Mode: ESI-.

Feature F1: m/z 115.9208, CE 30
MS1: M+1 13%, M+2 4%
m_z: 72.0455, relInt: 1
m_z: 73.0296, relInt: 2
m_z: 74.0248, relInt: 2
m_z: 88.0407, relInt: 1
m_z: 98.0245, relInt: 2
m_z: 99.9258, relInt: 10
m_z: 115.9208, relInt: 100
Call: Not annotated. Retention time: 4.7 min.

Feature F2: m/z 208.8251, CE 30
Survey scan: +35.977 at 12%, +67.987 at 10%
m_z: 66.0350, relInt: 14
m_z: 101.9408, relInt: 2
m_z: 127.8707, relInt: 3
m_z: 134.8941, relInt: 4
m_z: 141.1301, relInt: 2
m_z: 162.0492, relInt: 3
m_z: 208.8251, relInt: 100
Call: Reads as inorganic or metal-containing ion. A better scan would help confirm this. Retention time: 4.7 min.

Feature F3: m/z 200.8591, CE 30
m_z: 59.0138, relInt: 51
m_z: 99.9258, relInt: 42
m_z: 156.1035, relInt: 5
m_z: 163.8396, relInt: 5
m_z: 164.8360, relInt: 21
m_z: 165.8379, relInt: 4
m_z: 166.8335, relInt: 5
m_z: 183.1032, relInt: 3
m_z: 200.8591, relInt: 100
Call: Reads as inorganic or metal-containing ion. The spectrum may be mixed. Retention time: 4.7 min.

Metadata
Organism or sample type: Lacticaseibacillus casei
Instrument: Thermo Orbitrap Exploris 120
Study design: Evolved and wild-type Lacticaseibacillus casei were exposed to hydrogen peroxide oxidative stress for 2 hours. Untargeted metabolomics compared the metabolic pathways of the two strains in positive and negative ion modes.
Sample metadata: time: 2 hours; method: negative ion mode, reversed phase; dose: 1.5 mM; medium: MRS; treatment: hydrogen peroxide oxidative stress; genotype: evolved strain; material: bacterial cells
Project: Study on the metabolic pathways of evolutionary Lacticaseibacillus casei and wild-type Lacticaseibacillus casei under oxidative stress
